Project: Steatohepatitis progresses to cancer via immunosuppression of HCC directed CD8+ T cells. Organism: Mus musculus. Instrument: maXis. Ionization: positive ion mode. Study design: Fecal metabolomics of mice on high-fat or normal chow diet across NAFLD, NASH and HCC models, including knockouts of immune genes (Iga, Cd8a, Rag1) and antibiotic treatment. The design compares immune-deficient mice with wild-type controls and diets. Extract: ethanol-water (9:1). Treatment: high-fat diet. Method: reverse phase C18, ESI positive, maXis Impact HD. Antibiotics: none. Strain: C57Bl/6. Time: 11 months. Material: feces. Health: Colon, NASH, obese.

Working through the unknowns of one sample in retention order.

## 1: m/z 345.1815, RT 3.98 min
202.1223 999 C13H16NO+
230.1176 913 C14H16NO2+
343.1642 215
165.0213 208
187.0837 208
203.1247 196
211.1358 196 C15H17N+•
226.0972 172
245.1592 165
213.0960 137
135.0829 129
173.8770 129
235.0982 121 C16H13NO+•
246.1084 121
317.2063 121
148.9975 118
265.1743 118
157.1356 114
Annotation?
C19H25N2O4+; most likely C19H24N2O4 as [M+H]+. No structure assigned. A better scan would help confirm this. (p = 0.84)

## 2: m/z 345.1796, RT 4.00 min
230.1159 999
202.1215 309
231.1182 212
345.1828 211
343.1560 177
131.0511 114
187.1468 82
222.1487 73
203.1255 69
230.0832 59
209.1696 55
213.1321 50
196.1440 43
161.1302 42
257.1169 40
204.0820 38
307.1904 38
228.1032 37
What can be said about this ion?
The ion is C19H25N2O4+. A better scan would help confirm this.

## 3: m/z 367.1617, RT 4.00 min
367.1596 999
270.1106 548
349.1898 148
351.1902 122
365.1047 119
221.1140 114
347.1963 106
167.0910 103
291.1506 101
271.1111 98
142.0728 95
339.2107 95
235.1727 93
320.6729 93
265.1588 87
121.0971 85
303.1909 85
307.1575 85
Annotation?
Small ions: 121.0971 C4H13N2O2+.

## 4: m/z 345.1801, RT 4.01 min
230.1167 999 C14H16NO2+
202.1205 537
231.1198 261
343.1639 104
86.0981 84
203.1190 61
265.1492 54
309.1704 49
275.1979 48
171.1182 44
293.2022 44
253.1196 43
312.2415 43
283.1685 42
78.0386 39
329.2059 39
156.0846 35
264.1928 35
Identity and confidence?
C19H25N2O4+; most likely C19H24N2O4 as [M+H]+. No structure assigned. (p = 0.87)

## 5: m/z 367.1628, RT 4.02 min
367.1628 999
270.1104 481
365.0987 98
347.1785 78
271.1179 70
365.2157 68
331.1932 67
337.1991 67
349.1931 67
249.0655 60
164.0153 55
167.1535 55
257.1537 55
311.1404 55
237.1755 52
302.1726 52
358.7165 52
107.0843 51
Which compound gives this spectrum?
Tentative composition C19H24N2NaO4+. A better scan would help confirm this.

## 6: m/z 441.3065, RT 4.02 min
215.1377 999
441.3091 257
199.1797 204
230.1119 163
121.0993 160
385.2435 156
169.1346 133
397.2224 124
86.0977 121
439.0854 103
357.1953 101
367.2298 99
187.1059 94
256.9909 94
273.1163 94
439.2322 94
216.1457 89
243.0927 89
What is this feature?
The ion is C22H41N4O5+. A better scan would help confirm this.

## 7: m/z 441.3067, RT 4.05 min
215.1382 999 C10H19N2O3+
441.3038 357 precursor
216.1428 134
439.2373 82
421.2560 82
387.2552 75
199.1816 67
439.0994 58
385.2367 57
371.2513 55
439.1685 50
115.0479 44
227.1743 44
213.1251 43
373.0934 43
403.2475 39
368.2323 37
133.1025 35
Identity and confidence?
C22H41N4O5+; most likely C22H40N4O5 as [M+H]+. No structure assigned. Likely class: Polypeptides. A better scan would help confirm this. (p = 0.88).
Candidates for C22H40N4O5 [M+H]+, with the chance of each: CCC(C)C(NC(=O)C(N)CC(C)C)C(=O)N1CCCC1C(=O)NC(C(=O)O)C(C)C (in silico) 0.04; CC(C)CC(N)C(=O)NC(CC(C)C)C(=O)N1CCCC1C(=O)NC(C(=O)O)C(C)C (in silico) 0.04; CCC(C)C(N)C(=O)NC(C(=O)N1CCCC1C(=O)NC(C(=O)O)C(C)C)C(C)CC (in silico) 0.03; something else 0.89

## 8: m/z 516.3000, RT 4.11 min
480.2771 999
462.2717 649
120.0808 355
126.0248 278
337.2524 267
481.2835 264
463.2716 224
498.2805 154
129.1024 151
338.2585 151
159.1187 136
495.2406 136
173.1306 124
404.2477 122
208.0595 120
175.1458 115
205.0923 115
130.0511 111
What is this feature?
The ion is C26H46NO7S+. A better scan would help confirm this.

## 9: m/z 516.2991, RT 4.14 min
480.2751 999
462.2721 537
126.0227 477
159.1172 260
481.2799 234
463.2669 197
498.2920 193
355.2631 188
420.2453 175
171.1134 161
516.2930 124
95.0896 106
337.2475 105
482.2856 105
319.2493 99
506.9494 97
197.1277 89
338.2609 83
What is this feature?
The ion is C26H46NO7S+.

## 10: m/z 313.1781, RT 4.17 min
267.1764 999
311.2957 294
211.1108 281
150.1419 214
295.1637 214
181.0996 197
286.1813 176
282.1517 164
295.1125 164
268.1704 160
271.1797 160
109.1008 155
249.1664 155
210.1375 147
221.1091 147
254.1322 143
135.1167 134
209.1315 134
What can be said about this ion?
Small ions: 135.1167 C10H15+, 109.1008 C8H13+.

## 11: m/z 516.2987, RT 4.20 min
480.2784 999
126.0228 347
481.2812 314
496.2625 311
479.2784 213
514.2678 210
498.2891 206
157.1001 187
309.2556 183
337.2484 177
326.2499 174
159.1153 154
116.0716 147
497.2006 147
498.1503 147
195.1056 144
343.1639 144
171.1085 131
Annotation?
Tentative composition C26H46NO7S+.

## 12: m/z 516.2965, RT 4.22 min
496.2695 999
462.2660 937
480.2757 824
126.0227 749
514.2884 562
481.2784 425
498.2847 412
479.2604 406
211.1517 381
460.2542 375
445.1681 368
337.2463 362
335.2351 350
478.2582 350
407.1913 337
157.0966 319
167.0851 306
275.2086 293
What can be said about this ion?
The ion is C26H46NO7S+. A better scan would help confirm this.

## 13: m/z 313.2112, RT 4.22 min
116.0713 999 C5H10NO2+
267.1768 177
198.1483 161 C11H20NO2+
214.1750 135
170.1605 128
233.1299 122
154.1198 118
235.0421 115
249.1740 108
262.1454 108
304.1318 105
211.1228 102 C14H15N2+
212.0826 102
135.1142 99
270.0933 99
269.1925 95
212.1135 89
122.0698 85
What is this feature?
Tentative composition C16H29N2O4+. (p = 0.90)

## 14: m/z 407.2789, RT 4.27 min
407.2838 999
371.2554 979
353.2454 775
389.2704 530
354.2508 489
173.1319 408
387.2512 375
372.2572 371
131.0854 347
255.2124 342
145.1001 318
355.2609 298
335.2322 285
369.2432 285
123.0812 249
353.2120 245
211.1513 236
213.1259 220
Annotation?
Losses from the precursor: H2O to 389.2704. Small ions: 173.1319 C13H17+, 131.0854 C10H11+.

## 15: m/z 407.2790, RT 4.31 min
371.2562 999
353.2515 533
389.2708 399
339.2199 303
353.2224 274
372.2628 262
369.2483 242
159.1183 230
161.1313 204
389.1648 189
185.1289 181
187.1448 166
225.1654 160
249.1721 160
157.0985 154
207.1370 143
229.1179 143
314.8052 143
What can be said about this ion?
Tentative composition C24H39O5+.

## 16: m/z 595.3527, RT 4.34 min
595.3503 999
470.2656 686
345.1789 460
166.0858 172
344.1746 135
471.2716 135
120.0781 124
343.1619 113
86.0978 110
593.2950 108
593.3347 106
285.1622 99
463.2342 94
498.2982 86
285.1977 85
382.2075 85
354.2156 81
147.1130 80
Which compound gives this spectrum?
Small ions: 147.1130 C6H15N2O2+.

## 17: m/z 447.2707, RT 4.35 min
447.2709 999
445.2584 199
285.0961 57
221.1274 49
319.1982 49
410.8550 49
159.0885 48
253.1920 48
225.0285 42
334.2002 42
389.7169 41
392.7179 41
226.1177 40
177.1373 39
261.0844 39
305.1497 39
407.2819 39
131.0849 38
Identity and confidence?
Tentative composition C24H40NaO6+.

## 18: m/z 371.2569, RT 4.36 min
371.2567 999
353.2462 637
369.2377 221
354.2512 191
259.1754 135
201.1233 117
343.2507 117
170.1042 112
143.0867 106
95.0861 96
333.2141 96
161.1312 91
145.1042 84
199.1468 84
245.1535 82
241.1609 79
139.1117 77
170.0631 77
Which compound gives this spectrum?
The ion is C24H35O3+.

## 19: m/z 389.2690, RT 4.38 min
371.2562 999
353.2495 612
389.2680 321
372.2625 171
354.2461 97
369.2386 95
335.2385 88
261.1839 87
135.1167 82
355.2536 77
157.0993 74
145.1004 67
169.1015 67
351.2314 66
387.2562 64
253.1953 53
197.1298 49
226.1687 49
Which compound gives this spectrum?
The ion is C24H37O4+. A better scan would help confirm this.

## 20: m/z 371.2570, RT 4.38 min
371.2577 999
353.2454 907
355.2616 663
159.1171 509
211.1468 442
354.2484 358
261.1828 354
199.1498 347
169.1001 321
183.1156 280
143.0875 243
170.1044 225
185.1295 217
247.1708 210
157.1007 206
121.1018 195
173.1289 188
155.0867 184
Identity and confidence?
The ion is C24H35O3+.

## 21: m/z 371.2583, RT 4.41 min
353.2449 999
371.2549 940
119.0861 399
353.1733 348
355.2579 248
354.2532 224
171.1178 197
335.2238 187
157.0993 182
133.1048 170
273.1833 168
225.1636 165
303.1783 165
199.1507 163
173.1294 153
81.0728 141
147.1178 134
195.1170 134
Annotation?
Small ions: 119.0861 C9H11+.

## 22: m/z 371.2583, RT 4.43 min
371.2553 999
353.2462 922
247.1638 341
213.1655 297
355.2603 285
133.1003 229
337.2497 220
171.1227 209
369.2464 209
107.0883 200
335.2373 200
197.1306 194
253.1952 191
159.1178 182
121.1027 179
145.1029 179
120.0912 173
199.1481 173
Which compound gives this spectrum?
Losses from the precursor: 2 H2O to 335.2373.

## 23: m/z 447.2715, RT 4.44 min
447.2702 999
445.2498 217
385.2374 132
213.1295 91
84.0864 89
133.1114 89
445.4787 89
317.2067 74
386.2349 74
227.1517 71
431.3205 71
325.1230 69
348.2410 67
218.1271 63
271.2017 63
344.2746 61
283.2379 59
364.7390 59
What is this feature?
Tentative composition C24H40NaO6+. A better scan would help confirm this.

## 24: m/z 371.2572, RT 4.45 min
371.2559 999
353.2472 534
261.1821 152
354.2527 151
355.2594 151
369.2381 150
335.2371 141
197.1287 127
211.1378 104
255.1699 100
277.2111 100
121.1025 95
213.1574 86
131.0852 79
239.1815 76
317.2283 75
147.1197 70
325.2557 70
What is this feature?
Losses from the precursor: H2O to 353.2472, 2 H2O to 335.2371. Ranked ion formulas (unconfirmed): C24H35O3+ 0.66. Assuming C24H35O3+: main product ions: 353.2472 C24H33O2+, 335.2371 C24H31O+, 131.0852 C10H11+.

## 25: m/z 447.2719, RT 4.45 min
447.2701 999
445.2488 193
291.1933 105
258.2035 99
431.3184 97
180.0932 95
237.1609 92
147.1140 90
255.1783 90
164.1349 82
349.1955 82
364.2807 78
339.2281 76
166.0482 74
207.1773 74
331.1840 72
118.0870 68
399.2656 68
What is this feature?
Tentative composition C24H40NaO6+. A better scan would help confirm this.
